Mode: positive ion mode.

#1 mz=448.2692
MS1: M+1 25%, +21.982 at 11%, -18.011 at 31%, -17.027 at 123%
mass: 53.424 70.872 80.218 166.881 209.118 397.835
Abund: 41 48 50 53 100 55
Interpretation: Best ion formula, uncertain: C25H38NO6+. Much of the strong signal is not assigned to this ion. Retention 233 s.

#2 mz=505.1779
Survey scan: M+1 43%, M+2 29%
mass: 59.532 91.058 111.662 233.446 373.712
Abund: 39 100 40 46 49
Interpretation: Reads as siloxane background ion. A better scan would help confirm this. Confidence 0.93. Retention 233 s.

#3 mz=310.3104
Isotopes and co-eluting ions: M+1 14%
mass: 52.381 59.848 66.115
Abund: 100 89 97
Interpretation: Best ion formula, uncertain: C20H40NO+. A better scan would help confirm this. Much of the strong signal is not assigned to this ion. Retention 234 s.

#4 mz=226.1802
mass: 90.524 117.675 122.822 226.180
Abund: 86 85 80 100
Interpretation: Best ion formula, uncertain: C13H24NO2+. A better scan would help confirm this. Much of the strong signal is not assigned to this ion. The spectrum may be mixed. Retention 235 s.

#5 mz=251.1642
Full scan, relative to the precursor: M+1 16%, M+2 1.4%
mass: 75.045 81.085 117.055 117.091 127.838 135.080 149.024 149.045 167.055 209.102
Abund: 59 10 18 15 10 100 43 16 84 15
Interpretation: Best ion formula, uncertain: C15H23O3+. Confidence 0.76. Retention 237 s.
Peaks: 75.045 C3H7O2+ | 117.055 C5H9O3+ | 117.091 C6H13O2+ | 135.080 C9H11O+

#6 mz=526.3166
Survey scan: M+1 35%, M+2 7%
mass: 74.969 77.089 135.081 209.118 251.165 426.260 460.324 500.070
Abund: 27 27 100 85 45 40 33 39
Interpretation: Ion C31H44NO6+, likely [M+NH4]+ of C31H40O6; structure open. Class: Benzene and substituted derivatives. A better scan would help confirm this. Confidence 0.87. Retention 238 s.
Peaks: 135.081 C9H11O+ | 209.118 C12H17O3+ | 251.165 C15H23O3+
Structure candidates for C31H40O6 [M+NH4]+, most likely first: CC(C)OCC(O)COc1ccc(C(C)(C)c2ccc(OCC(O)COCc3ccccc3)cc2)cc1 (in silico) (0.17) | not listed (0.83)

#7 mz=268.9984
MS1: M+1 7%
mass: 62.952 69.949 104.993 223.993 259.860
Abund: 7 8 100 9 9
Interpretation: Likely salt cluster ion: C6H9O6Na4+. A better scan would help confirm this. Confidence 0.95. Retention 238 s.

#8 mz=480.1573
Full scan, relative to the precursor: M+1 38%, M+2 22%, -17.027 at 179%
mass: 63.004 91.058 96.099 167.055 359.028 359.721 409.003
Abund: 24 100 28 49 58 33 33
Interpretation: Reads as siloxane background ion. Confidence 0.95. Retention 239 s.

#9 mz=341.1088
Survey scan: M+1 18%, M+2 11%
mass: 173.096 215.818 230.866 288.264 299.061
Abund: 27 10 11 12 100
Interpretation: Reads as siloxane background ion. A better scan would help confirm this. Confidence 0.93. Retention 242 s.

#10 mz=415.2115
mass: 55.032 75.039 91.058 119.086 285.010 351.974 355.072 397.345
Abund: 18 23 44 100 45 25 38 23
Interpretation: Composition C24H31O6+; not identified further. A better scan would help confirm this. Much of the strong signal is not assigned to this ion. The spectrum may be mixed. Retention 243 s.

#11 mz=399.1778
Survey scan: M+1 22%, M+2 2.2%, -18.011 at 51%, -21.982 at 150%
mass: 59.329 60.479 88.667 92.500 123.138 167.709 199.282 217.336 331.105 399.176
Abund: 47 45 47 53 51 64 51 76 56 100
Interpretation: Best ion formula, uncertain: C21H28NaO6+. Another ion of the same compound would help confirm this. Much of the strong signal is not assigned to this ion. Retention 244 s.

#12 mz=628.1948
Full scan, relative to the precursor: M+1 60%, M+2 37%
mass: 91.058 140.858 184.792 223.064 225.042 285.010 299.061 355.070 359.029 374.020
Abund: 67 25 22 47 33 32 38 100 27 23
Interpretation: Reads as siloxane background ion. Confidence 0.95. Retention 246 s.

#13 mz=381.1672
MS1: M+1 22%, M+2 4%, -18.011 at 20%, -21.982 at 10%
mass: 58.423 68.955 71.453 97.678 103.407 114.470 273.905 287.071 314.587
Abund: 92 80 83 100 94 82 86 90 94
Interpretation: Composition C21H26NaO5+; not identified further. Another ion of the same compound would help confirm this. Much of the strong signal is not assigned to this ion. Retention 248 s.

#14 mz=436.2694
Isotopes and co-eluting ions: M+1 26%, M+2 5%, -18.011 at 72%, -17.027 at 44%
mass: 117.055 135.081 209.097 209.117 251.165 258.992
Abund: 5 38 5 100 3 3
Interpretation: [M+NH4]+ of C24H34O6, probably CC(C)OCC(O)COc1ccc(C(C)(C)c2ccc(OCC(O)CO)cc2)cc1. Class: Benzene and substituted derivatives. Confidence 0.78. Retention 250 s.
Peaks: 117.055 C5H9O3+ | 135.081 C9H11O+ | 209.097 C15H13O+ | 209.117 C12H17O3+
Structure candidates for C24H34O6 [M+NH4]+, most likely first: CC(C)OCC(O)COc1ccc(C(C)(C)c2ccc(OCC(O)CO)cc2)cc1 (0.78) | not listed (0.22)

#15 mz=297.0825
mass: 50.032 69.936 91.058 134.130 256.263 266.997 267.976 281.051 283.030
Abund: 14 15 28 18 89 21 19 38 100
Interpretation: Reads as metal adduct ion. Confidence 0.76. Retention 250 s.

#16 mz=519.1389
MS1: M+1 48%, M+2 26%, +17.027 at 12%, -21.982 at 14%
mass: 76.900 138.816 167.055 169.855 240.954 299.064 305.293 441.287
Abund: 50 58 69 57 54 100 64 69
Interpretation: Reads as siloxane background ion. A better scan would help confirm this. Confidence 0.93. Retention 255 s.

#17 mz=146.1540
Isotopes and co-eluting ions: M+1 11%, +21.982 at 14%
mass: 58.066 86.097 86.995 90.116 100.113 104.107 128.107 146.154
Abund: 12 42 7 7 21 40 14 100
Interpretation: Ion C8H20NO+, likely [M+H]+ of C8H19NO; structure open. Confidence 0.89. Retention 255 s.
Peaks: 58.066 C3H8N+ | 86.097 C5H12N+ | 100.113 C6H14N+ | 104.107 C5H14NO+ | 146.154 precursor

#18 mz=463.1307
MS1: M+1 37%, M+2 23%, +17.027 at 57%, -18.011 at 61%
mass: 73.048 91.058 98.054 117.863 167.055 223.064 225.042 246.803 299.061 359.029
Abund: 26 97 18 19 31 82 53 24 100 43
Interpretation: Best ion formula, uncertain: C23H22F3N2O3S+. Class: Organooxygen compounds. Confidence 0.90. Retention 257 s.
Peaks: 91.058 C4H11S+ | 359.029 C17H9F2N2O3S+

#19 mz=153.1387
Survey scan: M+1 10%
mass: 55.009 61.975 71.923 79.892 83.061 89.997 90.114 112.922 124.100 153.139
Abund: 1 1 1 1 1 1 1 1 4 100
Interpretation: Best ion formula, uncertain: C9H17N2+. Retention 258 s.

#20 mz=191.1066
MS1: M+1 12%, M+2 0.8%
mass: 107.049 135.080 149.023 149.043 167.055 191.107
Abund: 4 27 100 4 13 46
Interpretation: Composition C12H15O2+; not identified further. Another ion of the same compound would help confirm this. Much of the strong signal is not assigned to this ion. Retention 261 s.

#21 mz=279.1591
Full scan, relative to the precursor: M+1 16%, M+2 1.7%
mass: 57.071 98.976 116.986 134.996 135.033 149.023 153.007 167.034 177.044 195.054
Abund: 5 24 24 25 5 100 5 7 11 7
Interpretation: Tentatively MEHP, CCCCC(CC)COC(=O)c1ccccc1C(=O)O (C16H22O4, [M+H]+). Class: Benzene and substituted derivatives. Confidence 0.54. Retention 262 s.
Peaks: 57.071 C4H9+ | 149.023 C8H5O3+ | 167.034 C8H7O4+
Structure candidates for C16H22O4 [M+H]+, most likely first: MEHP, CCCCC(CC)COC(=O)c1ccccc1C(=O)O (0.54) | Dibutyl phthalate, CCCCOC(=O)c1ccccc1C(=O)OCCCC (0.08) | Octyl hydrogen phthalate, CCCCCCCCOC(=O)c1ccccc1C(=O)O (0.06) | Diisobutyl phthalate, CC(C)COC(=O)c1ccccc1C(=O)OCC(C)C (0.04) | not listed (0.28)

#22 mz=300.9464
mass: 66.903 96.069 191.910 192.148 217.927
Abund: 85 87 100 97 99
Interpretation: Reads as inorganic or metal-containing ion. Confidence 0.65. The spectrum may be mixed. Retention 263 s.

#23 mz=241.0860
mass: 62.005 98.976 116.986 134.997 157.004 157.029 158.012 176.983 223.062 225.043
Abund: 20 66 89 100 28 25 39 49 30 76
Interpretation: Likely calcium adduct ion: CaC9H17N2O3+. Confidence 0.76. The spectrum may be mixed. Retention 264 s.

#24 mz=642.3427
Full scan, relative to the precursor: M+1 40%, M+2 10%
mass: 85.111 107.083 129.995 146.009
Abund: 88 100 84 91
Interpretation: Best ion formula, uncertain: C39H48NO7+. A better scan would help confirm this. Much of the strong signal is not assigned to this ion. Retention 268 s.

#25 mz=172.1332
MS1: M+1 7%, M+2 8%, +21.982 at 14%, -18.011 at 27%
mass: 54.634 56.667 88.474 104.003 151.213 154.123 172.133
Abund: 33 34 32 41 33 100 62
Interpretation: Composition C9H18NO2+; not identified further. A better scan would help confirm this. Much of the strong signal is not assigned to this ion. Retention 272 s.

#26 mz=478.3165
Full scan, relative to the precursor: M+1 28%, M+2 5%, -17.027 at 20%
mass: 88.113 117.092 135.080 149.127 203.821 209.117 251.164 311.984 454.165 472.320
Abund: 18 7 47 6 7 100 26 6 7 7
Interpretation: [M+NH4]+ of C27H40O6; a weak lead is CC(C)OCC(O)COc1ccc(C(C)(C)c2ccc(OCC(O)COC(C)C)cc2)cc1 or something close to it. Class: Benzene and substituted derivatives. Confidence 0.51. Retention 273 s.
Peaks: 117.092 C6H13O2+ | 135.080 C9H11O+ | 209.117 C12H17O3+ | 251.164 C15H23O3+
Structure candidates for C27H40O6 [M+NH4]+, most likely first: CC(C)OCC(O)COc1ccc(C(C)(C)c2ccc(OCC(O)COC(C)C)cc2)cc1 (0.41) | not listed (0.59)

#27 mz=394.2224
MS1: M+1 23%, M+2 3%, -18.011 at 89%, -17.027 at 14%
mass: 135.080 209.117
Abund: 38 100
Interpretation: [M+NH4]+ of C21H28O6; probably Bisphenol A bis(2,3-dihydroxypropyl) ether, CC(C)(c1ccc(OCC(O)CO)cc1)c1ccc(OCC(O)CO)cc1 or a near isomer. Class: Benzene and substituted derivatives. Confidence 0.72. Retention 274 s.
Peaks: 135.080 C9H11O+ | 209.117 C12H17O3+
Structure candidates for C21H28O6 [M+NH4]+, most likely first: Bisphenol A bis(2,3-dihydroxypropyl) ether, CC(C)(c1ccc(OCC(O)CO)cc1)c1ccc(OCC(O)CO)cc1 (0.24) | not listed (0.76)

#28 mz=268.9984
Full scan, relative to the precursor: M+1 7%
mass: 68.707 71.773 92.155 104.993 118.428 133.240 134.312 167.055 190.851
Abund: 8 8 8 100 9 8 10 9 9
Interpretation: Likely salt cluster ion: C6H9O6Na4+. A better scan would help confirm this. Confidence 0.95. Retention 274 s.

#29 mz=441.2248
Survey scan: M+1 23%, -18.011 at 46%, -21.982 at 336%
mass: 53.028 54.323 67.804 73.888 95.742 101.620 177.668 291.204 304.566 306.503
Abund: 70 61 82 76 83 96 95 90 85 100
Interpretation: Composition C24H34NaO6+; not identified further. Another ion of the same compound would help confirm this. Much of the strong signal is not assigned to this ion. Retention 275 s.

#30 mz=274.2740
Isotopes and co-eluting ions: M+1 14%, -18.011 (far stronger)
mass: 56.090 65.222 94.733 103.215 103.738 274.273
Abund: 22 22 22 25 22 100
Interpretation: Best ion formula, uncertain: C16H36NO2+. A better scan would help confirm this. Much of the strong signal is not assigned to this ion. Retention 276 s.

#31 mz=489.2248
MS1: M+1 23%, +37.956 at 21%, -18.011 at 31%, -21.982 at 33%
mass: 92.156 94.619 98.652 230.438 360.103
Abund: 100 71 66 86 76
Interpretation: Composition C28H34NaO6+; not identified further. Another ion of the same compound would help confirm this. Much of the strong signal is not assigned to this ion. Retention 277 s.

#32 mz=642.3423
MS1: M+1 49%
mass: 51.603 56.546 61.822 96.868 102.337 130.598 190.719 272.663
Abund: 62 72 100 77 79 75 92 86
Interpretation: Best ion formula, uncertain: C39H48NO7+. A better scan would help confirm this. Much of the strong signal is not assigned to this ion. Retention 277 s.

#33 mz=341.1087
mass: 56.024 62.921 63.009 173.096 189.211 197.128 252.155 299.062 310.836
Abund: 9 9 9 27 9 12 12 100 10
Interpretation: Reads as siloxane background ion. A better scan would help confirm this. Confidence 0.93. Retention 278 s.

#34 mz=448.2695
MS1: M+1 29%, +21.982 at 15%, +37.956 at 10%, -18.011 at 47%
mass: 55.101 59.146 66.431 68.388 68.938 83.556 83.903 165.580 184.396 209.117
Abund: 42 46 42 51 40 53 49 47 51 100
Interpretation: Best ion formula, uncertain: C25H38NO6+. Much of the strong signal is not assigned to this ion. Retention 279 s.

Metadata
Sample origin: Homo sapiens
MS platform: Thermo Scientific Q Exactive Orbitrap
Sample: material: cerebrospinal fluid; method: lipidomics positive mode; clinical group: secondary progressive multiple sclerosis; treatment: intracerebroventricular transplantation of allogeneic neural stem cells; time: run-in start (before transplantation); time group: START
Title: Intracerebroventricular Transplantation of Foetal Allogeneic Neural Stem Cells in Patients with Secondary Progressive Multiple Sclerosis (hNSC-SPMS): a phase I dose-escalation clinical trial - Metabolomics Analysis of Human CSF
